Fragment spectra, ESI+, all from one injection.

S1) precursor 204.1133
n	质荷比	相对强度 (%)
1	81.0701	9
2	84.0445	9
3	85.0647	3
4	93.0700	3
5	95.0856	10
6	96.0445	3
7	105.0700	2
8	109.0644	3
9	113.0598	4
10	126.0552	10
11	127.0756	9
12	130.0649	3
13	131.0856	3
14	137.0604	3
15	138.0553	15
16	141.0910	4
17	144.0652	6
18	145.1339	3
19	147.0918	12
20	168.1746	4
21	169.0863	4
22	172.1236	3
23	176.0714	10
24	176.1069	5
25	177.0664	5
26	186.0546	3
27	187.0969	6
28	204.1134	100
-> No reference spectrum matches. No confident formula. Small ions: 147.0918 C9H11N2+, 141.0910 C8H13O2+, 131.0856 C10H11+, 130.0649 C9H8N+, 127.0756 C7H11O2+, 109.0644 C7H9O+, 105.0700 C8H9+, 96.0445 C5H6NO+, 95.0856 C7H11+, 93.0700 C7H9+, 85.0647 C5H9O+, 84.0445 C4H6NO+, 81.0701 C6H9+. Commonly read as 130.0649 (indole methylene), 84.0445 (glutamate or glutamine fragment), though other structures fit. It comes off at 320 s.

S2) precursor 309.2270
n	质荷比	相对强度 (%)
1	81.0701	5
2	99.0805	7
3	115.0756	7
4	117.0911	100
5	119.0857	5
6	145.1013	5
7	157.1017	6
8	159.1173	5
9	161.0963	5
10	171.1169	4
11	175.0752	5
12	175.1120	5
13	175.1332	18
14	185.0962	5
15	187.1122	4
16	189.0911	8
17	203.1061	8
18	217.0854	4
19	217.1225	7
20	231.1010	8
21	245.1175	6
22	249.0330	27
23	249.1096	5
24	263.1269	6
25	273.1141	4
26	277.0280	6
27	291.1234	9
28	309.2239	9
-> [M+H]+ of C15H32O6; a weak lead is PPG (5), CC(O)COC(C)COC(C)COC(C)COC(C)CO or something close to it. Confidence 0.56. It comes off at 324 s.
Peak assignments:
  81.0701 C6H9+
  99.0805 C6H11O+
  115.0756 C6H11O2+
  117.0911 C6H13O2+
  119.0857 C9H11+
  145.1013 C11H13+
  157.1017 C12H13+
  159.1173 C12H15+
  161.0963 C11H13O+
  175.1332 C9H19O3+
  309.2239 C15H33O6+ (precursor)

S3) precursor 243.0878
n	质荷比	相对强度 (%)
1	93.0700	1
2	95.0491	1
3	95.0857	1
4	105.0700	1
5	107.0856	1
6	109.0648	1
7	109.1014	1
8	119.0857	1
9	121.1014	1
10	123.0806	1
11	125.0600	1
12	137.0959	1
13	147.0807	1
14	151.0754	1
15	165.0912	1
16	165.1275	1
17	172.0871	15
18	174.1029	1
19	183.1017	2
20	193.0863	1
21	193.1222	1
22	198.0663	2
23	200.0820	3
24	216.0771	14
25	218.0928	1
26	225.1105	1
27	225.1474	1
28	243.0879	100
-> Likely lumichrome, Cc1cc2nc3[nH]c(=O)[nH]c(=O)c3nc2cc1C or a close isomer (C12H10N4O2, [M+H]+). Confidence 0.88. It comes off at 317 s.
Peak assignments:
  95.0491 C6H7O+
  105.0700 C8H9+
  119.0857 C9H11+
  147.0807 C10H11O+
  172.0871 C10H10N3+
  198.0663 C11H8N3O+
  200.0820 C11H10N3O+
  216.0771 C11H10N3O2+
  243.0879 C12H11N4O2+ (precursor)

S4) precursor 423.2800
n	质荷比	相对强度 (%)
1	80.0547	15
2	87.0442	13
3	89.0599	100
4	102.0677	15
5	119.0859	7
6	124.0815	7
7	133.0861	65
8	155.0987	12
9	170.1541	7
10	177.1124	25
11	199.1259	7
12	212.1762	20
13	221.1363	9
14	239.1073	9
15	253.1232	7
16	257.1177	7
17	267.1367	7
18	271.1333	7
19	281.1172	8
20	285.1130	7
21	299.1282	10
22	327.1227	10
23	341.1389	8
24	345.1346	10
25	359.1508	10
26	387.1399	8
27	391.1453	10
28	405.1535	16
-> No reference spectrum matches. No confident formula. Small ions: 170.1541 C10H20NO+, 133.0861 C6H13O3+, 119.0859 C9H11+, 89.0599 C4H9O2+, 87.0442 C4H7O2+. Commonly read as 133.0861 (polyethylene glycol unit), 89.0599 (polyethylene glycol unit), though other structures fit. It comes off at 312 s.

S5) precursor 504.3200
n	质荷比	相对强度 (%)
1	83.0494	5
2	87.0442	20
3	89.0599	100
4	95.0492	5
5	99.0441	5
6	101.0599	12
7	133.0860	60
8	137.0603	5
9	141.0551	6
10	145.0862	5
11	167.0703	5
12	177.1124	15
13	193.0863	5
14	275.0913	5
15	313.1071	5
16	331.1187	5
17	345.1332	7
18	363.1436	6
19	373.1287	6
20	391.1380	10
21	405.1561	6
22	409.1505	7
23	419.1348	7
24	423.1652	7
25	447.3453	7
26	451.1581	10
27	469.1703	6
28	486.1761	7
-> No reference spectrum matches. No confident formula. Small ions: 145.0862 C7H13O3+, 141.0551 C7H9O3+, 137.0603 C8H9O2+, 133.0860 C6H13O3+, 101.0599 C5H9O2+, 99.0441 C5H7O2+, 95.0492 C6H7O+, 89.0599 C4H9O2+, 87.0442 C4H7O2+, 83.0494 C5H7O+. Commonly read as 133.0860 (polyethylene glycol unit), 89.0599 (polyethylene glycol unit), though other structures fit. It comes off at 315 s.

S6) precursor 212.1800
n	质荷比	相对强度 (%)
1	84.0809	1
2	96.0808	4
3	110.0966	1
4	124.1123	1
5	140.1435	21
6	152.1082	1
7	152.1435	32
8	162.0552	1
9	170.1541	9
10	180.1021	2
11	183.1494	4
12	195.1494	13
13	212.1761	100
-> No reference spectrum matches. No confident formula. It comes off at 322 s.

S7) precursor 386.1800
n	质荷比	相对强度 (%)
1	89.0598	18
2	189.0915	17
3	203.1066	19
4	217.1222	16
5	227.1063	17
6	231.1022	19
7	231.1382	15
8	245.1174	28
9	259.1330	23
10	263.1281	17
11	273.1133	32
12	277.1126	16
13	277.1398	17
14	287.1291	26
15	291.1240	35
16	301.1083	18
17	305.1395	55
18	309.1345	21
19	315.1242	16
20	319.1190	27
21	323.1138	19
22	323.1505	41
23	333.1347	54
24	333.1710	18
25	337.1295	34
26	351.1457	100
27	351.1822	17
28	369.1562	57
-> Likely formula C18H24O8 ([M+NH4]+, ion C18H28NO8+). Confidence 0.97. It comes off at 321 s.
Peak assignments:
  89.0598 C4H9O2+
  189.0915 C12H13O2+
  203.1066 C13H15O2+
  217.1222 C14H17O2+
  227.1063 C15H15O2+
  231.1382 C15H19O2+
  245.1174 C15H17O3+
  259.1330 C16H19O3+
  263.1281 C15H19O4+
  273.1133 C16H17O4+
  291.1240 C16H19O5+
  301.1083 C17H17O5+
  305.1395 C17H21O5+
  309.1345 C16H21O6+
  319.1190 C17H19O6+
  323.1138 C16H19O7+
  337.1295 C17H21O7+

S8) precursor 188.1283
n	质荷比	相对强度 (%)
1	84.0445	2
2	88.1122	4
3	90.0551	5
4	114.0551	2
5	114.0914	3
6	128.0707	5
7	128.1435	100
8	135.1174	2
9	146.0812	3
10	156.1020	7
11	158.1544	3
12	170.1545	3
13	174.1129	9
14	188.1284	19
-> Likely formula C9H17NO3 ([M+H]+, ion C9H18NO3+). Confidence 0.84. It comes off at 323 s.
Peak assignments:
  88.1122 C5H14N+
  90.0551 C3H8NO2+
  128.0707 C6H10NO2+
  156.1020 C8H14NO2+
  174.1129 C8H16NO3+
  188.1284 C9H18NO3+ (precursor)

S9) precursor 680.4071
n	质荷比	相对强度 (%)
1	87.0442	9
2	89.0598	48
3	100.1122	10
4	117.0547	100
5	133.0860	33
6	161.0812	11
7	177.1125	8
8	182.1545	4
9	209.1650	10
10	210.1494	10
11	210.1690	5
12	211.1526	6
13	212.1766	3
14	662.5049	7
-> [M+NH4]+ of C29H58O16; best candidate, uncertain: COC(=O)COCCOCCOCCOCCOCCOCCOCCOCCOCCOCCOCCOCCOCCO. Class: Carboxylic acids and derivatives. Confidence 0.67. It comes off at 323 s.
Peak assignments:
  87.0442 C4H7O2+
  89.0598 C4H9O2+
  117.0547 C5H9O3+
  133.0860 C6H13O3+
  161.0812 C7H13O4+
  177.1125 C8H17O4+
  210.1494 C12H20NO2+
Structure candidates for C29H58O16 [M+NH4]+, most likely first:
  COC(=O)COCCOCCOCCOCCOCCOCCOCCOCCOCCOCCOCCOCCOCCO (0.67)
  O=C(O)CCOCCOCCOCCOCCOCCOCCOCCOCCOCCOCCOCCOCCOCCO (0.03)
  other (0.30)

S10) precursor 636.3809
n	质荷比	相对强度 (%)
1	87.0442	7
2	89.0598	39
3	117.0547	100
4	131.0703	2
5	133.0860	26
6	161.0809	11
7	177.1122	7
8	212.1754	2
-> [M+NH4]+ of C27H54O15, probably COC(=O)COCCOCCOCCOCCOCCOCCOCCOCCOCCOCCOCCOCCO. Class: Carboxylic acids and derivatives. Confidence 0.73. It comes off at 315 s.
Peak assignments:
  87.0442 C4H7O2+
  89.0598 C4H9O2+
  117.0547 C5H9O3+
  133.0860 C6H13O3+
  161.0809 C7H13O4+
  177.1122 C8H17O4+
Structure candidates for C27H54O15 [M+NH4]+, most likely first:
  COC(=O)COCCOCCOCCOCCOCCOCCOCCOCCOCCOCCOCCOCCO (0.73)
  O=C(O)CCOCCOCCOCCOCCOCCOCCOCCOCCOCCOCCOCCOCCO (0.06)
  other (0.21)

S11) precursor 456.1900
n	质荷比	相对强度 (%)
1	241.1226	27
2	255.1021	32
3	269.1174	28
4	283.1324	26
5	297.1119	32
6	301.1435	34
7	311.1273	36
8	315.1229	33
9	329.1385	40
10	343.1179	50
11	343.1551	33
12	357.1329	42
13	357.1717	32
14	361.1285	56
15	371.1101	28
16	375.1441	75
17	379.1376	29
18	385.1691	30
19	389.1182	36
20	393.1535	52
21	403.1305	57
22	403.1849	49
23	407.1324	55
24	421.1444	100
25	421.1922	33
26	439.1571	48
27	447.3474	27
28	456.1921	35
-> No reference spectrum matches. No confident formula. It comes off at 314 s.

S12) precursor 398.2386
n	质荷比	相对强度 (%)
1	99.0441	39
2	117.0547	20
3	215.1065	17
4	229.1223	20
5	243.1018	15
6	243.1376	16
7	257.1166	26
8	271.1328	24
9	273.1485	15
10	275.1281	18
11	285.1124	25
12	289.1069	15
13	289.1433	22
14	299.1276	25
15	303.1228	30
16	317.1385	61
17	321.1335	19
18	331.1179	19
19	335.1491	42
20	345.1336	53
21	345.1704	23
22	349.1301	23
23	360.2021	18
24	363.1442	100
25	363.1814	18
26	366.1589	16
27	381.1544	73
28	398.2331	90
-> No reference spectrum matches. No confident formula. Small ions: 117.0547 C5H9O3+, 99.0441 C5H7O2+. It comes off at 313 s.

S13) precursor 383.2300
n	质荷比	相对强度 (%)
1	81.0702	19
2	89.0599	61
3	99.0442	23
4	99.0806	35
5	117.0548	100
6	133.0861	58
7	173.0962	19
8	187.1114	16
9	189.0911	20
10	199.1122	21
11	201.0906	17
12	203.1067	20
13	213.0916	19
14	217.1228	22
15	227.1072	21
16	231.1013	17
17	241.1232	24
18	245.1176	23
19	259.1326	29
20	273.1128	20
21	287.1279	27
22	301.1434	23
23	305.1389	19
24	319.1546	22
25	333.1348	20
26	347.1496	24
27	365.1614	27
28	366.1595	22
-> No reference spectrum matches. No confident formula. Small ions: 133.0861 C6H13O3+, 117.0548 C5H9O3+, 99.0806 C6H11O+, 99.0442 C5H7O2+, 89.0599 C4H9O2+, 81.0702 C6H9+. Commonly read as 133.0861 (polyethylene glycol unit), 89.0599 (polyethylene glycol unit), though other structures fit. It comes off at 325 s.

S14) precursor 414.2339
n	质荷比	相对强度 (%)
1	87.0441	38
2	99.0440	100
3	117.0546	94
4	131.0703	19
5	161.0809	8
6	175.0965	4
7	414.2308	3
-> [M+NH4]+ of C17H32O10; a weak lead is COC(=O)CCOCCOCCOCCOCCOCCOCC(=O)OC or something close to it. Class: Carboxylic acids and derivatives. Confidence 0.51. It comes off at 324 s.
Peak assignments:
  87.0441 C4H7O2+
  99.0440 C5H7O2+
  117.0546 C5H9O3+
  131.0703 C6H11O3+
  161.0809 C7H13O4+
  175.0965 C8H15O4+
  414.2308 C17H36NO10+ (precursor)
Structure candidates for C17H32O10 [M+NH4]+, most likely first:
  COC(=O)CCOCCOCCOCCOCCOCCOCCC(=O)O (0.22)
  COC(=O)CCOCCOCCOCCOCCOCCOCC(=O)OC (0.10)
  other (0.68)

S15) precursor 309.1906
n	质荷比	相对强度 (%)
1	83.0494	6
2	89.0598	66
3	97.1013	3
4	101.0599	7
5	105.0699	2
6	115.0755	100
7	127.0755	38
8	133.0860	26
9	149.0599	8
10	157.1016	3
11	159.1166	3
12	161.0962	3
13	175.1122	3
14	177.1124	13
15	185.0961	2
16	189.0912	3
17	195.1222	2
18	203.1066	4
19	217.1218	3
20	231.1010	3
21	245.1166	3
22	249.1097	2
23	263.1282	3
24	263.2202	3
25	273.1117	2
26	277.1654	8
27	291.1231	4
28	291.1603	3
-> Ion formula probably C14H29O7+. This ion alone may not settle the call. Confidence 0.56. It comes off at 316 s.
Peak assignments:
  83.0494 C5H7O+
  89.0598 C4H9O2+
  101.0599 C5H9O2+
  115.0755 C6H11O2+
  127.0755 C7H11O2+
  133.0860 C6H13O3+
  149.0599 C9H9O2+
  177.1124 C8H17O4+
  277.1654 C13H25O6+

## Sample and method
Source given for the study: environmental samples
Acquired on: Q Exactive
Sample: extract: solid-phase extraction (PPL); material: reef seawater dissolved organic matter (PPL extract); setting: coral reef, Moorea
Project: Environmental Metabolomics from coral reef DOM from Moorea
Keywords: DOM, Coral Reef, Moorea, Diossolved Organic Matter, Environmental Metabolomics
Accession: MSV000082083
